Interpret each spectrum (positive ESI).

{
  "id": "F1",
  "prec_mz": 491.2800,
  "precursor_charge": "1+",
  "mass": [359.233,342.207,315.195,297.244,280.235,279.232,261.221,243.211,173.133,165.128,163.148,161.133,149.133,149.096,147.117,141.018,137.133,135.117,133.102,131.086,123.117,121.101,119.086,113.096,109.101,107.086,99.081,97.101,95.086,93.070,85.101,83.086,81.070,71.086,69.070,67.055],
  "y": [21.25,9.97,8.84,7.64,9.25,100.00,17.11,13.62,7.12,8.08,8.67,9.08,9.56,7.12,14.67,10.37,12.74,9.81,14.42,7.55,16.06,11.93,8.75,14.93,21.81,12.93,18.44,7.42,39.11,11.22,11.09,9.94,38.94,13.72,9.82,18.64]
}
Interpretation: Ranked ion formulas (unconfirmed): C31H39O5+, score 0.79. Under C31H39O5+: fragment formulas: 315.195 C20H27O3+, 279.232 C18H31O2+, 261.221 C18H29O+, 243.211 C18H27+, 173.133 C13H17+, 165.128 C11H17O+, 163.148 C12H19+, 161.133 C12H17+, 149.133 C11H17+, 149.096 C10H13O+, 147.117 C11H15+, 141.018 C6H5O4+, 137.133 C10H17+, 135.117 C10H15+, 133.102 C10H13+, 131.086 C10H11+, 123.117 C9H15+, 121.101 C9H13+, 119.086 C9H11+, 113.096 C7H13O+, 109.101 C8H13+, 107.086 C8H11+, 99.081 C6H11O+, 97.101 C7H13+, 95.086 C7H11+, 93.070 C7H9+, 85.101 C6H13+, 83.086 C6H11+, 81.070 C6H9+, 71.086 C5H11+, 69.070 C5H9+, 67.055 C5H7+. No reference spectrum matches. Retention time: 4.1 min.

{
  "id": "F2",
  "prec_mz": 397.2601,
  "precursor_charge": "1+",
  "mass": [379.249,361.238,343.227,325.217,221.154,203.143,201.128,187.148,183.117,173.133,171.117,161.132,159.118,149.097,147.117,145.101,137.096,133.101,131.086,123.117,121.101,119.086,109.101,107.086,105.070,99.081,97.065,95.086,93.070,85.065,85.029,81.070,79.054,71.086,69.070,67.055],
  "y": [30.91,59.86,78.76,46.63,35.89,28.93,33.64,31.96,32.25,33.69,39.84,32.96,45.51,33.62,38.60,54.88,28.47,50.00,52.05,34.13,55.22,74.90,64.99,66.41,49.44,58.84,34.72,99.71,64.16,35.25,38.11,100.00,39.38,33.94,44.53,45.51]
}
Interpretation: Composition C22H37O6+; not identified further. This scan alone may not settle the call. Retention time: 4.1 min.
Annotated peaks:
- 67.055 C5H7+
- 69.070 C5H9+
- 71.086 C5H11+
- 79.054 C6H7+
- 81.070 C6H9+
- 85.029 C4H5O2+
- 85.065 C5H9O+
- 93.070 C7H9+
- 95.086 C7H11+
- 97.065 C6H9O+
- 99.081 C6H11O+
- 105.070 C8H9+
- 107.086 C8H11+
- 109.101 C8H13+
- 119.086 C9H11+
- 121.101 C9H13+
- 123.117 C9H15+
- 131.086 C10H11+
- 133.101 C10H13+
- 137.096 C9H13O+
- 145.101 C11H13+
- 147.117 C11H15+
- 149.097 C10H13O+
- 159.118 C12H15+
- 161.132 C12H17+
- 171.117 C13H15+
- 173.133 C13H17+
- 183.117 C14H15+
- 187.148 C14H19+
- 201.128 C14H17O+ loss of C8H20O5
- 203.143 C14H19O+ loss of C8H18O5
- 221.154 C14H21O2+ loss of C8H16O4
- 325.217 C22H29O2+ loss of H8O4
- 343.227 C22H31O3+ loss of 3 H2O
- 361.238 C22H33O4+ loss of 2 H2O
- 379.249 C22H35O5+ loss of H2O

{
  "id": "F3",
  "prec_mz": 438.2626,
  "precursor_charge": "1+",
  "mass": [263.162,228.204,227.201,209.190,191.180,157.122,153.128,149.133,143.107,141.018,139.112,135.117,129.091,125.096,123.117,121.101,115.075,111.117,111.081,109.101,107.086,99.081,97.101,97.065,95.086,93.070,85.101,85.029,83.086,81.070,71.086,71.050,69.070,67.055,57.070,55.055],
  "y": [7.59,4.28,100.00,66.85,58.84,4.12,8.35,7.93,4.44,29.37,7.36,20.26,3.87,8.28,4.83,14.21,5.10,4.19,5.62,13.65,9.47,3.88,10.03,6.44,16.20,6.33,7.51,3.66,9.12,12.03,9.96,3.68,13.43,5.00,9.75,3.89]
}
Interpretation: By mass alone: 149.133 C11H17+, 135.117 C10H15+, 121.101 C9H13+, 109.101 C8H13+, 107.086 C8H11+, 97.101 C7H13+, 97.065 C6H9O+, 95.086 C7H11+, 93.070 C7H9+, 85.101 C6H13+, 83.086 C6H11+, 81.070 C6H9+, 71.086 C5H11+, 69.070 C5H9+, 57.070 C4H9+. Ranked ion formulas (unconfirmed): C20H41NO7P+, score 0.42; C27H36NO4+, score 0.10. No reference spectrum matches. Retention time: 4.1 min.

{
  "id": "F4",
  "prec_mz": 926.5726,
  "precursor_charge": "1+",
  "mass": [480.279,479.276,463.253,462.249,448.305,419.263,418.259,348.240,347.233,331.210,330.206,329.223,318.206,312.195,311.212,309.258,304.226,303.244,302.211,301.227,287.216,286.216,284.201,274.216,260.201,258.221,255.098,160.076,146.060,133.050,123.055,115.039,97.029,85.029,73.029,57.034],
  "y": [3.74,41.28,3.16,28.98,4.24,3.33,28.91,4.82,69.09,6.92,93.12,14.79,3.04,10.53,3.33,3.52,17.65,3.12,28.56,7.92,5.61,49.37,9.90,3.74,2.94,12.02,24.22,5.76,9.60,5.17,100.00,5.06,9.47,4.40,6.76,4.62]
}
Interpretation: By mass alone: 115.039 C5H7O3+, 97.029 C5H5O2+, 73.029 C3H5O2+. Formula: undetermined. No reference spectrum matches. Retention time: 4.2 min.

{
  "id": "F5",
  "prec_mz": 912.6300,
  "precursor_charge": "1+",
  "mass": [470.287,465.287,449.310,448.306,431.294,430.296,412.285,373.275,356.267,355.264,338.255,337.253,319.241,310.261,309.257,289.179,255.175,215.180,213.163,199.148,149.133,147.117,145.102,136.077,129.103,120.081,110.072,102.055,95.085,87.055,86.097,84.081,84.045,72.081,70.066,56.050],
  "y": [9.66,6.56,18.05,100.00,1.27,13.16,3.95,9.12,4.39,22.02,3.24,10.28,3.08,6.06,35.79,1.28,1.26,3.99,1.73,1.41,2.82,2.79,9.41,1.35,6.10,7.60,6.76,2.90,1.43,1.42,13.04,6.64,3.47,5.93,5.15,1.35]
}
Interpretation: Likely formula C26H41NO5 ([2M+NH4]+, ion C52H86N3O10+). Likely class: Steroids and steroid derivatives. Another ion of the same compound would help confirm this. Retention time: 4.2 min.
Annotated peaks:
- 70.066 C4H8N+
- 72.081 C4H10N+
- 84.081 C5H10N+
- 86.097 C5H12N+
- 110.072 C5H8N3+
- 120.081 C8H10N+
- 129.103 C6H13N2O+
- 145.102 C11H13+
- 309.257 C23H33+
- 337.253 C24H33O+
- 355.264 C24H35O2+
- 373.275 C24H37O3+
- 430.296 C26H40NO4+
- 448.306 C26H42NO5+
- 465.287 C26H41O7+

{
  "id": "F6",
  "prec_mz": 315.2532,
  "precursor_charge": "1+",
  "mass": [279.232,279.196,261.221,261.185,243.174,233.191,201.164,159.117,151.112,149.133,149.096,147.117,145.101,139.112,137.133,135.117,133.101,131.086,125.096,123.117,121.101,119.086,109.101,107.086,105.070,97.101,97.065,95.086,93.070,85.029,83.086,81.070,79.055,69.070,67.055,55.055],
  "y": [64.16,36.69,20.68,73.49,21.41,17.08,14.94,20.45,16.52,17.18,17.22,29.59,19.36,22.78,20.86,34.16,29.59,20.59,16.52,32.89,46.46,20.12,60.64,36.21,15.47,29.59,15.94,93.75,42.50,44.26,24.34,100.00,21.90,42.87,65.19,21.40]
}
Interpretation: A weak lead: FA 18:1;O2, C18H34O4, [M+H]+. Retention time: 4.2 min.
Annotated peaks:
- 55.055 C4H7+
- 67.055 C5H7+
- 69.070 C5H9+
- 79.055 C6H7+
- 81.070 C6H9+
- 83.086 C6H11+
- 85.029 C4H5O2+
- 93.070 C7H9+
- 95.086 C7H11+
- 97.065 C6H9O+
- 97.101 C7H13+
- 105.070 C8H9+
- 107.086 C8H11+
- 109.101 C8H13+
- 119.086 C9H11+ loss of C9H24O4
- 121.101 C9H13+ loss of C9H22O4
- 123.117 C9H15+ loss of C9H20O4
- 125.096 C8H13O+ loss of C10H22O3
- 131.086 C10H11+ loss of C8H24O4
- 133.101 C10H13+ loss of C8H22O4
- 135.117 C10H15+ loss of C8H20O4
- 137.133 C10H17+ loss of C8H18O4
- 139.112 C9H15O+ loss of C9H20O3
- 145.101 C11H13+ loss of C7H22O4
- 147.117 C11H15+ loss of C7H20O4
- 149.096 C10H13O+ loss of C8H22O3
- 149.133 C11H17+ loss of C7H18O4
- 151.112 C10H15O+ loss of C8H20O3
- 159.117 C12H15+ loss of C6H20O4
- 201.164 C15H21+ loss of C3H14O4
- 233.191 C16H25O+ loss of C2H10O3
- 261.221 C18H29O+ loss of 3 H2O
- 279.232 C18H31O2+ loss of 2 H2O

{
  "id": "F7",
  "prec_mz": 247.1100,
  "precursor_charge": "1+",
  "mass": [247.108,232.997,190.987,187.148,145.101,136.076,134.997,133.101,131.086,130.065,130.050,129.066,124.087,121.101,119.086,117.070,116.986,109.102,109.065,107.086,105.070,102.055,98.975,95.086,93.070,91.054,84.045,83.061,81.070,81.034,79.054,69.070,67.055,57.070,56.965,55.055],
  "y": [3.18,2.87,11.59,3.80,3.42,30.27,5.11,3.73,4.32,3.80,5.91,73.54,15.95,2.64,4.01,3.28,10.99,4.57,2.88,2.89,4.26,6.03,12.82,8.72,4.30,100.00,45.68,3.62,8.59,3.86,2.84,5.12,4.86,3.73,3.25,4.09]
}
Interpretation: By mass alone: 130.050 C5H8NO3+, 129.066 C5H9N2O2+, 102.055 C4H8NO2+, 95.086 C7H11+, 91.054 C7H7+, 84.045 C4H6NO+, 81.070 C6H9+, 69.070 C5H9+. Formula: undetermined. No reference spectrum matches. Retention time: 4.3 min.

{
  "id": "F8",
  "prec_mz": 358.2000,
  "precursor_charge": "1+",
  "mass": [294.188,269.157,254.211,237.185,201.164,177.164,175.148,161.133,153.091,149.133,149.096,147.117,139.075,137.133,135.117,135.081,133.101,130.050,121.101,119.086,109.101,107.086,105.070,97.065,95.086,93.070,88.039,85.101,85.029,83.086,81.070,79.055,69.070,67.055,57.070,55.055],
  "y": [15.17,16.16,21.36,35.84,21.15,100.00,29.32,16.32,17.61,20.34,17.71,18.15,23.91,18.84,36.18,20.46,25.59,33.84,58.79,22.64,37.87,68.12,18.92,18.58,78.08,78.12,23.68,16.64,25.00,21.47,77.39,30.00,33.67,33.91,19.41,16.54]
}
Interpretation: By mass alone: 161.133 C12H17+, 149.133 C11H17+, 147.117 C11H15+, 137.133 C10H17+, 135.117 C10H15+, 133.101 C10H13+, 130.050 C5H8NO3+, 121.101 C9H13+, 119.086 C9H11+, 109.101 C8H13+, 107.086 C8H11+, 105.070 C8H9+, 97.065 C6H9O+, 95.086 C7H11+, 93.070 C7H9+, 88.039 C3H6NO2+, 85.101 C6H13+, 85.029 C4H5O2+, 83.086 C6H11+, 81.070 C6H9+, 79.055 C6H7+, 69.070 C5H9+, 67.055 C5H7+, 57.070 C4H9+, 55.055 C4H7+. Ranked ion formulas (unconfirmed): C21H28NO4+, score 0.40. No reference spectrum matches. Retention time: 4.3 min.

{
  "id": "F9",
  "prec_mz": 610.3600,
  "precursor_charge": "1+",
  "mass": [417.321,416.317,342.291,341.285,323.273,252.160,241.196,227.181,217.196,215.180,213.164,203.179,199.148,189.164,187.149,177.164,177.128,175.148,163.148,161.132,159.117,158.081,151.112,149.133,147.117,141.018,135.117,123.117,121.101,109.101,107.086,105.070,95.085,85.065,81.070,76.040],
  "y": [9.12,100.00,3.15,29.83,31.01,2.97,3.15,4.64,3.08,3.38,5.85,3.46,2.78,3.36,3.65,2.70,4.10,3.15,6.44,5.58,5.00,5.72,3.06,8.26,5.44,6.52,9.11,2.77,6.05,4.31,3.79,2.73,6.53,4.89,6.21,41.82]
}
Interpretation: [M+H]+ of C32H51NO10; a weak lead is CC(CCC(=O)NCC(=O)O)C1CCC2C3CCC4CC(OC5OC(C(=O)O)C(O)C(O)C5O)CCC4(C)C3CCC12C or something close to it. Likely class: Steroids and steroid derivatives. Retention time: 4.3 min.
Annotated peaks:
- 76.040 C2H6NO2+
- 81.070 C6H9+
- 85.065 C5H9O+
- 95.085 C7H11+
- 109.101 C8H13+
- 121.101 C9H13+
- 135.117 C10H15+
- 141.018 C6H5O4+
- 147.117 C11H15+
- 149.133 C11H17+
- 158.081 C7H12NO3+
- 159.117 C12H15+
- 161.132 C12H17+
- 163.148 C12H19+
- 177.128 C12H17O+
- 213.164 C16H21+
- 227.181 C17H23+
- 323.273 C24H35+
- 341.285 C24H37O+
- 416.317 C26H42NO3+ loss of C6H10O7
Possible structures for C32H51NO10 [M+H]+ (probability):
- CC(CCC(=O)NCC(=O)O)C1CCC2C3CCC4CC(OC5OC(C(=O)O)C(O)C(O)C5O)CCC4(C)C3CCC12C: 33%
- CC(CCC(=O)NCC(=O)O)C1CCC2C3CCC4CC(OC(=O)C(O)C(O)C(O)C(O)C=O)CCC4(C)C3CCC12C (in silico): 4%
- other: 63%

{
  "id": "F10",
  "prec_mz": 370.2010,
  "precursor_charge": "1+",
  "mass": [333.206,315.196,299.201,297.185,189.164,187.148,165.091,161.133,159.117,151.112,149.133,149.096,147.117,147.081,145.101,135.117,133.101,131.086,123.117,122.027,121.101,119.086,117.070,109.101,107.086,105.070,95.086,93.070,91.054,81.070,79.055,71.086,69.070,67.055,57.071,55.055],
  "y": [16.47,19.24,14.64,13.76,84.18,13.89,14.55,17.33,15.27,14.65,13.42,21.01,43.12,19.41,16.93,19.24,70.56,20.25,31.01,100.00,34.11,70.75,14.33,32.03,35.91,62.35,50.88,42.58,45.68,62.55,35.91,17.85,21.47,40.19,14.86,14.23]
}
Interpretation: By mass alone: 161.133 C12H17+, 159.117 C12H15+, 151.112 C10H15O+, 149.133 C11H17+, 149.096 C10H13O+, 147.117 C11H15+, 145.101 C11H13+, 135.117 C10H15+, 133.101 C10H13+, 131.086 C10H11+, 123.117 C9H15+, 121.101 C9H13+, 119.086 C9H11+, 117.070 C9H9+, 109.101 C8H13+, 107.086 C8H11+, 105.070 C8H9+, 95.086 C7H11+, 93.070 C7H9+, 91.054 C7H7+, 81.070 C6H9+, 79.055 C6H7+, 71.086 C5H11+, 69.070 C5H9+, 67.055 C5H7+, 57.071 C4H9+, 55.055 C4H7+. Formula: undetermined. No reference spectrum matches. Retention time: 4.3 min.

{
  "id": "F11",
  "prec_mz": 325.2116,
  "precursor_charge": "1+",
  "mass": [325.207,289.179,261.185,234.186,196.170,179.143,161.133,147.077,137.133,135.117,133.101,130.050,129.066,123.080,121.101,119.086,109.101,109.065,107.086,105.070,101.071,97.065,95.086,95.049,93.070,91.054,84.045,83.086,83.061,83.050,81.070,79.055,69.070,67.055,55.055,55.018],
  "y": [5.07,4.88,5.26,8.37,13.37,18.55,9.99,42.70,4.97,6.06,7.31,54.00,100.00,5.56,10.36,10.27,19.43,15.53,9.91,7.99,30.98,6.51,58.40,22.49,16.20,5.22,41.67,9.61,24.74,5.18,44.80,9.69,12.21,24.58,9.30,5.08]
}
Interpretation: Likely formula C17H28N2O4 ([M+H]+, ion C17H29N2O4+). Likely class: Carboxylic acids and derivatives. This scan alone may not settle the call. Retention time: 4.3 min.
Annotated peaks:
- 55.018 C3H3O+
- 55.055 C4H7+
- 67.055 C5H7+
- 69.070 C5H9+
- 79.055 C6H7+
- 81.070 C6H9+
- 83.050 C5H7O+
- 83.061 C4H7N2+
- 83.086 C6H11+
- 84.045 C4H6NO+
- 91.054 C7H7+
- 93.070 C7H9+
- 95.049 C6H7O+
- 95.086 C7H11+
- 97.065 C6H9O+
- 101.071 C4H9N2O+
- 105.070 C8H9+
- 107.086 C8H11+
- 109.065 C7H9O+
- 109.101 C8H13+
- 119.086 C9H11+
- 121.101 C9H13+
- 123.080 C8H11O+
- 129.066 C5H9N2O2+ loss of C12H20O2
- 130.050 C5H8NO3+ loss of C12H21NO
- 133.101 C10H13+ loss of C7H16N2O4
- 135.117 C10H15+ loss of C7H14N2O4
- 137.133 C10H17+ loss of C7H12N2O4
- 147.077 C5H11N2O3+ loss of C12H18O
- 161.133 C12H17+ loss of C5H12N2O4
- 179.143 C12H19O+ loss of C5H10N2O3
- 196.170 C12H22NO+ loss of C5H7NO3
- 234.186 C15H24NO+ loss of C2H5NO3

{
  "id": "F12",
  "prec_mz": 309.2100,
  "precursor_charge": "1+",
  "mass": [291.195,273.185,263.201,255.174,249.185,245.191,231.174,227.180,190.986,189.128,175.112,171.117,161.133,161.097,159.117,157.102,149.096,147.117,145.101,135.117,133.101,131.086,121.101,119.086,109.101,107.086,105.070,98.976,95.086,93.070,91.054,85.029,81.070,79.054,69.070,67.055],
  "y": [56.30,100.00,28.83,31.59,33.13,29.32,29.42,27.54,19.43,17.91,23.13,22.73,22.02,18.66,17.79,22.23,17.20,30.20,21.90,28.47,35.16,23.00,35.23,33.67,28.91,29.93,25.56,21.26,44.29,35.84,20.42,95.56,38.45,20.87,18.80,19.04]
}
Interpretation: By mass alone: 161.133 C12H17+, 159.117 C12H15+, 147.117 C11H15+, 145.101 C11H13+, 135.117 C10H15+, 133.101 C10H13+, 131.086 C10H11+, 121.101 C9H13+, 119.086 C9H11+, 109.101 C8H13+, 107.086 C8H11+, 105.070 C8H9+, 95.086 C7H11+, 93.070 C7H9+, 91.054 C7H7+, 85.029 C4H5O2+, 81.070 C6H9+, 79.054 C6H7+, 69.070 C5H9+, 67.055 C5H7+. Formula: undetermined. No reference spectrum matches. Retention time: 4.3 min.

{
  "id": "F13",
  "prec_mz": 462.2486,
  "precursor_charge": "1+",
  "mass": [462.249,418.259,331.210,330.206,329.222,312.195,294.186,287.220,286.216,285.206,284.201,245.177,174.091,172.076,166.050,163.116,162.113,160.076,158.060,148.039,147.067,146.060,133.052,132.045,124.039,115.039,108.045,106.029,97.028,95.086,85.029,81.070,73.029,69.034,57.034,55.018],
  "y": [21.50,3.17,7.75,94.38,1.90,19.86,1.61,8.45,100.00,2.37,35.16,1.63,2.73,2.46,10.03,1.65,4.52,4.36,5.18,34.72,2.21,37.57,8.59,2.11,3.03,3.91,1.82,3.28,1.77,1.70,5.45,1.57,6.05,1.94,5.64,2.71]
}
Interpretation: Neutral losses: C5H8O4 to 330.206, C6H8O6 to 286.216. Ranked ion formulas (unconfirmed): C25H36NO7+, score 0.79. Under C25H36NO7+: peaks explained: 330.206 C20H28NO3+, 312.195 C20H26NO2+, 286.216 C19H28NO+, 284.201 C19H26NO+, 166.050 C8H8NO3+, 162.113 C7H16NO3+, 160.076 C10H10NO+, 158.060 C10H8NO+, 85.029 C4H5O2+, 73.029 C3H5O2+, 57.034 C3H5O+. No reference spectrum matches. Retention time: 4.3 min.

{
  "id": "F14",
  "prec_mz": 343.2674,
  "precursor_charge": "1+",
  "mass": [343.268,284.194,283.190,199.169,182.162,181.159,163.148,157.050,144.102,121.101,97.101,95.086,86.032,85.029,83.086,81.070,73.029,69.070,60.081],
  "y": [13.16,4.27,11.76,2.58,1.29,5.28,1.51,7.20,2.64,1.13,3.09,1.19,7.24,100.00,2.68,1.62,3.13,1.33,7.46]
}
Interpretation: Composition C19H36NO4+; not identified further. Likely class: Fatty Acyls. What was isolated is the M+1 isotope of that ion. Retention time: 4.3 min.

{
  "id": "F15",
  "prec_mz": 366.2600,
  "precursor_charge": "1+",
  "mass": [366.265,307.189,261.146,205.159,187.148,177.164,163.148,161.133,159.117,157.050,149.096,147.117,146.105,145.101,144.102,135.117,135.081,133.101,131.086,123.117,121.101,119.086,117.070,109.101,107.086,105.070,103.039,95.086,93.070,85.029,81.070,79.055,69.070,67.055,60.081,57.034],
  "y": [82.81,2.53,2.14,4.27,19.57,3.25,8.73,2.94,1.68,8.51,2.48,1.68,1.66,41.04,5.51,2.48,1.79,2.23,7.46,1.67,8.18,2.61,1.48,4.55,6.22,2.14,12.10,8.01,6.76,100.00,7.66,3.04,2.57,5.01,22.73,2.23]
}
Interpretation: By mass alone: 163.148 C12H19+, 145.101 C11H13+, 131.086 C10H11+, 121.101 C9H13+, 107.086 C8H11+, 103.039 C4H7O3+, 95.086 C7H11+, 93.070 C7H9+, 85.029 C4H5O2+, 81.070 C6H9+, 67.055 C5H7+, 60.081 C3H10N+. Ranked ion formulas (unconfirmed): C16H36N3O6+, score 0.34. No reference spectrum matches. Retention time: 4.4 min.

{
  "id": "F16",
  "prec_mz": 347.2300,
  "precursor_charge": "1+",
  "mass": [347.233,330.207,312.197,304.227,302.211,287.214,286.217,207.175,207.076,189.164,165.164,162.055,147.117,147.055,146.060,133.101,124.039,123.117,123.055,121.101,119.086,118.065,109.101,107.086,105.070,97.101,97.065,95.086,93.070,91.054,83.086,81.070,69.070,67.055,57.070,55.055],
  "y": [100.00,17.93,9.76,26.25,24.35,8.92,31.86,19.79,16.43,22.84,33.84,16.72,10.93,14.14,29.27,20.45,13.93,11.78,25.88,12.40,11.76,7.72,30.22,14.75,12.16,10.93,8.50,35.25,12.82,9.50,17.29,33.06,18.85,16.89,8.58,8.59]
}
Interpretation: By mass alone: 165.164 C12H21+, 147.117 C11H15+, 133.101 C10H13+, 123.117 C9H15+, 121.101 C9H13+, 119.086 C9H11+, 118.065 C8H8N+, 109.101 C8H13+, 107.086 C8H11+, 105.070 C8H9+, 97.101 C7H13+, 95.086 C7H11+, 93.070 C7H9+, 91.054 C7H7+, 83.086 C6H11+, 81.070 C6H9+, 69.070 C5H9+, 67.055 C5H7+, 57.070 C4H9+, 55.055 C4H7+. Ranked ion formulas (unconfirmed): C15H31N4O5+, score 0.18. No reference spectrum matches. Retention time: 4.4 min.

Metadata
Organism: Homo sapiens
MS platform: Q Exactive
Material: urine
Extract: methanol
Clinical group: healthy
Method: C18 positive ESI, Q Exactive
Study: Amerindians UrbanizationGradient
